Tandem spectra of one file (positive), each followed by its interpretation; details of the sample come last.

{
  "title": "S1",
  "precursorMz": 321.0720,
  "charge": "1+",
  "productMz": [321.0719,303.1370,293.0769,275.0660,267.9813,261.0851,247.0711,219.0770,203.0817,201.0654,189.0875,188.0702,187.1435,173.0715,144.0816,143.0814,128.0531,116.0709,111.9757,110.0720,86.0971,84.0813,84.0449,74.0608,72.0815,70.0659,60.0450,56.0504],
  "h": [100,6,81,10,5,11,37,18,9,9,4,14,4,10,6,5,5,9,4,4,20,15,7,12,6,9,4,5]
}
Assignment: Tentative composition C14H13N2O7+. Eluted at 0.7 min.
Peaks:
56.0504 C3H6N+
60.0450 C2H6NO+
70.0659 C4H8N+
84.0449 C4H6NO+
144.0816 C10H10N+
173.0715 C10H9N2O+
188.0702 C11H10NO2+
201.0654 C11H9N2O2+
203.0817 C11H11N2O2+
219.0770 C11H11N2O3+
247.0711 C12H11N2O4+ (C2H2O3 lost)
275.0660 C13H11N2O5+ (CH2O2 lost)
293.0769 C13H13N2O6+ (CO lost)
321.0719 precursor

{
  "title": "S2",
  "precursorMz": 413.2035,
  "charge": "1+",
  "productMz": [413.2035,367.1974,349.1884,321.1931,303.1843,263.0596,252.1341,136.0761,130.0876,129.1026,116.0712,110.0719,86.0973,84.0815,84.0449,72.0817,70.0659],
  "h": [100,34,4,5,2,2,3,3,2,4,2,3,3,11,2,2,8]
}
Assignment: [M+H]+ of C18H28N4O7; best candidate, uncertain: Deoxypyridinoline, NC(CCc1c[n+](CCCCC(N)C(=O)O)cc(O)c1CC(N)C(=O)O)C(=O)[O-]. Eluted at 0.5 min.
Peaks:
70.0659 C4H8N+
72.0817 C4H10N+
84.0449 C4H6NO+
84.0815 C5H10N+
86.0973 C5H12N+
110.0719 C5H8N3+
116.0712 C5H10NO2+
129.1026 C6H13N2O+
136.0761 C8H10NO+
252.1341 C12H18N3O3+
321.1931 C16H25N4O3+ (C2H4O4 lost)
349.1884 C17H25N4O4+ (CH2O2 + H2O lost)
367.1974 C17H27N4O5+ (CH2O2 lost)
413.2035 precursor

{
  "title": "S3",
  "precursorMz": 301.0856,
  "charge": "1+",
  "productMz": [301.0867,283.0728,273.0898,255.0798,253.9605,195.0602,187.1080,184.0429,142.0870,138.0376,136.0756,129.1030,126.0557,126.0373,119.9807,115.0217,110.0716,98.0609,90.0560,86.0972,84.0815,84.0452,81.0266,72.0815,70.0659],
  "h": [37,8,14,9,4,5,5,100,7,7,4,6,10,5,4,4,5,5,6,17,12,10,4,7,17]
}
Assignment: Likely formula C12H16N2O5S ([M+H]+, ion C12H17N2O5S+). Eluted at 0.8 min.
Peaks:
70.0659 C4H8N+
72.0815 C4H10N+
84.0452 C4H6NO+
84.0815 C5H10N+
86.0972 C5H12N+
90.0560 C3H8NO2+
98.0609 C5H8NO+
115.0217 C5H7OS+
126.0373 C6H8NS+
126.0557 C6H8NO2+
129.1030 C6H13N2O+
136.0756 C8H10NO+
138.0376 C7H8NS+
142.0870 C7H12NO2+
184.0429 C8H10NO2S+
187.1080 C8H15N2O3+
255.0798 C11H15N2O3S+ (CH2O2 lost)
301.0867 precursor

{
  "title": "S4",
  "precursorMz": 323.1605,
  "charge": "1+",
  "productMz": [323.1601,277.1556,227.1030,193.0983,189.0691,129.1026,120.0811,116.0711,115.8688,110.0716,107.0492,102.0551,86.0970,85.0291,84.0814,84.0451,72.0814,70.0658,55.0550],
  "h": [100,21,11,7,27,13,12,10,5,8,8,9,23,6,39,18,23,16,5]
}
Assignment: Tentative composition C16H23N2O5+. Eluted at 0.6 min.
Peaks:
55.0550 C4H7+
70.0658 C4H8N+
72.0814 C4H10N+
84.0451 C4H6NO+
84.0814 C5H10N+
85.0291 C4H5O2+
86.0970 C5H12N+
102.0551 C4H8NO2+
107.0492 C7H7O+
116.0711 C5H10NO2+
120.0811 C8H10N+
129.1026 C6H13N2O+
193.0983 C10H13N2O2+
227.1030 C10H15N2O4+ (C6H8O lost)
277.1556 C15H21N2O3+ (CH2O2 lost)
323.1601 precursor

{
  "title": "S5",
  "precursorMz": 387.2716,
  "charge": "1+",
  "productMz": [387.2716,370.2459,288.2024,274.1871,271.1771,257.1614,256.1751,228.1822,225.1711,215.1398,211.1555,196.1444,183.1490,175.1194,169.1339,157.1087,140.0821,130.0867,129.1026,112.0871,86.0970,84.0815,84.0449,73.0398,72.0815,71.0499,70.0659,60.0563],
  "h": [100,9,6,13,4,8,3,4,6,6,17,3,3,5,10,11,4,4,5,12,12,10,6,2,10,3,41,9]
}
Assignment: Likely formula C17H34N6O4 ([M+H]+, ion C17H35N6O4+). Class: Polypeptides. Eluted at 0.6 min.
Chance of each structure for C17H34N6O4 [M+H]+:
0.17 Arg-Val-Ile, CCC(C)C(NC(=O)C(NC(=O)C(N)CCCN=C(N)N)C(C)C)C(=O)O
0.09 Arg-Val-Leu, CC(C)CC(NC(=O)C(NC(=O)C(N)CCCN=C(N)N)C(C)C)C(=O)O
0.74 something else
Peaks:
70.0659 C4H8N+
71.0499 C4H7O+
72.0815 C4H10N+
73.0398 C2H5N2O+
84.0449 C4H6NO+
84.0815 C5H10N+
86.0970 C5H12N+
112.0871 C5H10N3+
129.1026 C6H13N2O+
130.0867 C6H12NO2+
140.0821 C6H10N3O+
157.1087 C6H13N4O+
169.1339 C9H17N2O+
175.1194 C6H15N4O2+
183.1490 C10H19N2O+
196.1444 C10H18N3O+
211.1555 C10H19N4O+
215.1398 C10H19N2O3+
225.1711 C11H21N4O+
228.1822 C10H22N5O+
257.1614 C11H21N4O3+
271.1771 C12H23N4O3+
274.1871 C11H24N5O3+
370.2459 C17H32N5O4+ (NH3 lost)
387.2716 precursor

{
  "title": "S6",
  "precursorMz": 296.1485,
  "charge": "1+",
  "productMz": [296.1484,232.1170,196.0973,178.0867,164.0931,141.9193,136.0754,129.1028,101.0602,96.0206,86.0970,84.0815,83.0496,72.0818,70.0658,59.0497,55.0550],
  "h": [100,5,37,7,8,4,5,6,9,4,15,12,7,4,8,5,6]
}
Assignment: Tentative composition C15H22NO5+. Eluted at 0.9 min.
Peaks:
55.0550 C4H7+
59.0497 C3H7O+
70.0658 C4H8N+
72.0818 C4H10N+
83.0496 C5H7O+
84.0815 C5H10N+
86.0970 C5H12N+
96.0206 C5H4O2+•
101.0602 C5H9O2+
136.0754 C8H10NO+
178.0867 C10H12NO2+
196.0973 C10H14NO3+
296.1484 precursor

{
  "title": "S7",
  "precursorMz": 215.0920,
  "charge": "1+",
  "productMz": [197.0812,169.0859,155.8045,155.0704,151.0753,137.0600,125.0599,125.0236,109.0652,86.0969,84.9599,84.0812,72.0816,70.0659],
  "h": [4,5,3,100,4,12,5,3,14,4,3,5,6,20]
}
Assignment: Losses from the precursor: C2H4O2 to 155.0704. Small ions: 155.0704 C8H11O3+, 109.0652 C7H9O+, 84.0812 C5H10N+, 70.0659 C4H8N+. No confident formula. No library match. Eluted at 1.1 min.

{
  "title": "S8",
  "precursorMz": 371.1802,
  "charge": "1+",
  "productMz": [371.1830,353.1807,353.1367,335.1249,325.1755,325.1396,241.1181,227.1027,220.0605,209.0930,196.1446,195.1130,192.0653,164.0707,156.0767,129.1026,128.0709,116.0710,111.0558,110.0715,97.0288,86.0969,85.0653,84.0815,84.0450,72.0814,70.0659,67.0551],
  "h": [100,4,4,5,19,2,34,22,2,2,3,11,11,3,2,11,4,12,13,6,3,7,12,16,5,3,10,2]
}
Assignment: Losses from the precursor: CH2O2 to 325.1755. Small ions: 156.0767 C6H10N3O2+, 129.1026 C6H13N2O+, 128.0709 C6H10NO2+, 116.0710 C5H10NO2+, 111.0558 C5H7N2O+, 110.0715 C5H8N3+, 97.0288 C5H5O2+, 86.0969 C5H12N+, 85.0653 C5H9O+, 84.0815 C5H10N+, 84.0450 C4H6NO+, 72.0814 C4H10N+. Tentative formulas, best first: C17H27N2O7+ (81% of fragment height). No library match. Eluted at 0.5 min.

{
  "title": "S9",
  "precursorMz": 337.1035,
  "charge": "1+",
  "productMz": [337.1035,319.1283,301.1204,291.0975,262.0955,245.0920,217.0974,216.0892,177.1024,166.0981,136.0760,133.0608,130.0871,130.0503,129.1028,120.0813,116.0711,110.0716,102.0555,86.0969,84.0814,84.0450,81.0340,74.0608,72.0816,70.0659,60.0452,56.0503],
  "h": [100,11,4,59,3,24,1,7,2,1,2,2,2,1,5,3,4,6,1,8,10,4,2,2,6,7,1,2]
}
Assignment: Tentative composition C15H17N2O7+. Eluted at 0.5 min.
Peaks:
70.0659 C4H8N+
72.0816 C4H10N+
84.0450 C4H6NO+
84.0814 C5H10N+
86.0969 C5H12N+
116.0711 C5H10NO2+
120.0813 C8H10N+
133.0608 C4H9N2O3+
216.0892 C12H12N2O2+•
245.0920 C13H13N2O3+ (C2H4O4 lost)
291.0975 C14H15N2O5+ (CH2O2 lost)
337.1035 precursor

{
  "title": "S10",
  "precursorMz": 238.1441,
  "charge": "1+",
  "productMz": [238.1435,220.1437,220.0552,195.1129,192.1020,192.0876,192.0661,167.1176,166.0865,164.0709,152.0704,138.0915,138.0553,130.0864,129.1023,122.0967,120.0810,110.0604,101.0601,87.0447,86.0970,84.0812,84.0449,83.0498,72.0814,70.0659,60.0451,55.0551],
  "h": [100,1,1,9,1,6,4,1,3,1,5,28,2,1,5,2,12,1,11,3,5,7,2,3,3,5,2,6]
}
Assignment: Likely formula C13H19NO3 ([M+H]+, ion C13H20NO3+). Eluted at 0.5 min.
Peaks:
55.0551 C4H7+
60.0451 C2H6NO+
70.0659 C4H8N+
72.0814 C4H10N+
83.0498 C5H7O+
84.0449 C4H6NO+
84.0812 C5H10N+
86.0970 C5H12N+
87.0447 C4H7O2+
101.0601 C5H9O2+
110.0604 C6H8NO+
120.0810 C8H10N+
122.0967 C8H12N+
130.0864 C6H12NO2+
138.0553 C7H8NO2+
138.0915 C8H12NO+
152.0704 C8H10NO2+ (C5H10O lost)
164.0709 C9H10NO2+ (C4H10O lost)
166.0865 C9H12NO2+ (C4H8O lost)
192.1020 C11H14NO2+ (C2H6O lost)
238.1435 precursor

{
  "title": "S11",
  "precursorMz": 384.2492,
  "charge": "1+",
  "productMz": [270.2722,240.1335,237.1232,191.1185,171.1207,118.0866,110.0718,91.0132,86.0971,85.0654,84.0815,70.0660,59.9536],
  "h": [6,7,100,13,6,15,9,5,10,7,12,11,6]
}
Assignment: Tentative composition C19H34N3O5+. Eluted at 0.7 min.
Peaks:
70.0660 C4H8N+
84.0815 C5H10N+
85.0654 C5H9O+
86.0971 C5H12N+
110.0718 C5H8N3+
118.0866 C5H12NO2+
191.1185 C11H15N2O+
237.1232 C12H17N2O3+

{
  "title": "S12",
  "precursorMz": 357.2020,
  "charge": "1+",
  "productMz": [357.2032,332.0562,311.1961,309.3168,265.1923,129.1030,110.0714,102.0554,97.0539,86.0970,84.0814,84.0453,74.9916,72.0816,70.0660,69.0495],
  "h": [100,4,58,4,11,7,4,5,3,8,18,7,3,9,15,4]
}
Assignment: Tentative composition C17H29N2O6+. Eluted at 2.0 min.
Peaks:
70.0660 C4H8N+
72.0816 C4H10N+
84.0453 C4H6NO+
84.0814 C5H10N+
86.0970 C5H12N+
102.0554 C4H8NO2+
129.1030 C6H13N2O+
265.1923 C15H25N2O2+ (C2H4O4 lost)
311.1961 C16H27N2O4+ (CH2O2 lost)
357.2032 precursor

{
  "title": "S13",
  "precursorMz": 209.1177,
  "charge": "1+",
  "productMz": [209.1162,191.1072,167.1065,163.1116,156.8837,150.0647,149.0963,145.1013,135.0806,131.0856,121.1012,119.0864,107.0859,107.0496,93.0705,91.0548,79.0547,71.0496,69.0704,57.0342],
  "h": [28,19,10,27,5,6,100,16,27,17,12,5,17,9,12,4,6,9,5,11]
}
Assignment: Tentatively 12-hydroxyjasmonic acid, O=C(O)CC1CCC(=O)C1CC=CCCO or a related isomer (C12H18O4, [M+H-H2O]+). Eluted at 2.0 min.
Chance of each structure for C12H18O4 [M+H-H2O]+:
0.22 12-hydroxyjasmonic acid, O=C(O)CC1CCC(=O)C1CC=CCCO
0.06 4'-hydroxyjasmonic acid, CC(O)C=CCC1C(=O)CCC1CC(=O)O
0.72 something else
Peaks:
57.0342 C3H5O+
69.0704 C5H9+
71.0496 C4H7O+
79.0547 C6H7+
91.0548 C7H7+
93.0705 C7H9+
107.0496 C7H7O+
107.0859 C8H11+
119.0864 C9H11+ (C3H6O3 lost)
121.1012 C9H13+ (C3H4O3 lost)
131.0856 C10H11+ (C2H6O3 lost)
135.0806 C9H11O+ (C3H6O2 lost)
145.1013 C11H13+ (CH2O2 + H2O lost)
149.0963 C10H13O+ (C2H4O2 lost)
163.1116 C11H15O+ (CH2O2 lost)
167.1065 C10H15O2+ (C2H2O lost)
191.1072 C12H15O2+ (H2O lost)
209.1162 precursor

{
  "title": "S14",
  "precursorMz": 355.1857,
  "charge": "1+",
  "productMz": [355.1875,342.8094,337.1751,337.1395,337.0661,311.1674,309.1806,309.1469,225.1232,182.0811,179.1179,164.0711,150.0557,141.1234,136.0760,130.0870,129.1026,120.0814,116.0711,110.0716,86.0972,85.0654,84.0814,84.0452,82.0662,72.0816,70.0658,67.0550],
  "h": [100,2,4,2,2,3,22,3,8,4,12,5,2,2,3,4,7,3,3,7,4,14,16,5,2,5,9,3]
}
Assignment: Tentative composition C17H27N2O6+. Eluted at 0.5 min.
Peaks:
67.0550 C5H7+
70.0658 C4H8N+
72.0816 C4H10N+
82.0662 C5H8N+
84.0452 C4H6NO+
84.0814 C5H10N+
85.0654 C5H9O+
86.0972 C5H12N+
116.0711 C5H10NO2+
120.0814 C8H10N+
129.1026 C6H13N2O+
130.0870 C6H12NO2+
136.0760 C8H10NO+
150.0557 C8H8NO2+
164.0711 C9H10NO2+
179.1179 C10H15N2O+
182.0811 C9H12NO3+
225.1232 C11H17N2O3+
309.1806 C16H25N2O4+ (CH2O2 lost)
355.1875 precursor

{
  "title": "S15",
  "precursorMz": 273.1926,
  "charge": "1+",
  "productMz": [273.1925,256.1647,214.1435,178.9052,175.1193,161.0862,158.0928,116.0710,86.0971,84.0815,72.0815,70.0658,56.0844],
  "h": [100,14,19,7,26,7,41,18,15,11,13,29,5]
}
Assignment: Tentatively Arg-C6:0, CCCCCC(=O)NC(CCCNC(=N)N)C(=O)O or a related isomer (C12H24N4O3, [M+H]+). The candidate was generated in silico. Class: Carboxylic acids and derivatives. Eluted at 1.9 min.
Chance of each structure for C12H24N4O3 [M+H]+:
0.62 Arg-C6:0, CCCCCC(=O)NC(CCCNC(=N)N)C(=O)O (in silico)
0.38 something else
Peaks:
70.0658 C4H8N+
72.0815 C4H10N+
84.0815 C5H10N+
86.0971 C5H12N+
116.0710 C5H10NO2+
158.0928 C6H12N3O2+
175.1193 C6H15N4O2+ (C6H10O lost)
214.1435 C11H20NO3+ (CH5N3 lost)
273.1925 precursor

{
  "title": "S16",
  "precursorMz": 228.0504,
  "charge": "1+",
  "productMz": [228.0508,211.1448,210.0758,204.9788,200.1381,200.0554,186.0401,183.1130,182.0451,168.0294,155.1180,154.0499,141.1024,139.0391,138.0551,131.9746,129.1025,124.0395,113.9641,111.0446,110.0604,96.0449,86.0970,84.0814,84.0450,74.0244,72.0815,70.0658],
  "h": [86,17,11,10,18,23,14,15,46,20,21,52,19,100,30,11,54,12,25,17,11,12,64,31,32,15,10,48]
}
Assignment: Likely formula C9H9NO6 ([M+H]+, ion C9H10NO6+). Eluted at 0.5 min.
Peaks:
74.0244 C2H4NO2+
84.0450 C4H6NO+
96.0449 C5H6NO+
110.0604 C6H8NO+
111.0446 C6H7O2+
124.0395 C6H6NO2+
138.0551 C7H8NO2+ (C2H2O4 lost)
139.0391 C7H7O3+ (C2H3NO3 lost)
154.0499 C7H8NO3+ (C2H2O3 lost)
168.0294 C7H6NO4+ (C2H4O2 lost)
182.0451 C8H8NO4+ (CH2O2 lost)
186.0401 C7H8NO5+ (C2H2O lost)
200.0554 C8H10NO5+ (CO lost)
228.0508 precursor

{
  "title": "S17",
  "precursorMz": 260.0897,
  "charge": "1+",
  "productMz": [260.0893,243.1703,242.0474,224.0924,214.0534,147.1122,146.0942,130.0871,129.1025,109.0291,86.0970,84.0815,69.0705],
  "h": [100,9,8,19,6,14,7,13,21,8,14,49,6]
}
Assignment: Likely formula C12H15NO4 ([M+Na]+, ion C12H15NNaO4+). Another ion of the same compound would help confirm this. Eluted at 1.0 min.
Peaks:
69.0705 C5H9+
84.0815 C5H10N+
86.0970 C5H12N+
109.0291 C6H5O2+
130.0871 C6H12NO2+
146.0942 C8H13NNa+
224.0924 C11H14NO4+ (CHNa lost)
260.0893 precursor

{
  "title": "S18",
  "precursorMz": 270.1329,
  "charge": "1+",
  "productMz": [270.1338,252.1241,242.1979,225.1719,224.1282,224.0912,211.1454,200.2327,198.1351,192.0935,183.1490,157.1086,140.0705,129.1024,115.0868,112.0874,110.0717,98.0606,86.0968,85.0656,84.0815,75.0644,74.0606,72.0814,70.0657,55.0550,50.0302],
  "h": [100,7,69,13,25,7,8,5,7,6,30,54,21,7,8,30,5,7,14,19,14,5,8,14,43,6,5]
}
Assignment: Losses from the precursor: H2O to 252.1241, CH2O2 to 224.1282, C2H6O to 224.0912. Small ions: 157.1086 C6H13N4O+, 140.0705 C7H10NO2+, 129.1024 C6H13N2O+, 115.0868 C5H11N2O+, 112.0874 C5H10N3+, 110.0717 C5H8N3+, 98.0606 C5H8NO+, 86.0968 C5H12N+, 85.0656 C5H9O+, 84.0815 C5H10N+, 74.0606 C3H8NO+, 72.0814 C4H10N+, 70.0657 C4H8N+. No confident formula. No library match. Eluted at 0.7 min.

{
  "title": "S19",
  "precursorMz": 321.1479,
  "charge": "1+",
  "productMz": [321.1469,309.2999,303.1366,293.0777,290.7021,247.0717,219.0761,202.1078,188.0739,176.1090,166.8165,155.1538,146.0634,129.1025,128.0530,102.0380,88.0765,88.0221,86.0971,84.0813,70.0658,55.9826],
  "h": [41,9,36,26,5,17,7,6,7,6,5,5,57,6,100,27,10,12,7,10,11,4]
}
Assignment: Tentative composition C13H25N2O5S+. Eluted at 1.3 min.
Peaks:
70.0658 C4H8N+
84.0813 C5H10N+
86.0971 C5H12N+
88.0221 C3H6NS+
88.0765 C4H10NO+
102.0380 C4H8NS+
128.0530 C6H10NS+
129.1025 C6H13N2O+
146.0634 C6H12NOS+
155.1538 C9H19N2+
188.0739 C8H14NO2S+
202.1078 C9H16NO4+
321.1469 precursor

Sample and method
Organism or sample type: Homo sapiens
Instrument: Q Exactive
Method: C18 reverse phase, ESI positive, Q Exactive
Extract: methanol-water (1:1)
Treatment: anti-inflammatory diet
Material: feces
Clinical group: rheumatoid arthritis
Time: visit T2
Project: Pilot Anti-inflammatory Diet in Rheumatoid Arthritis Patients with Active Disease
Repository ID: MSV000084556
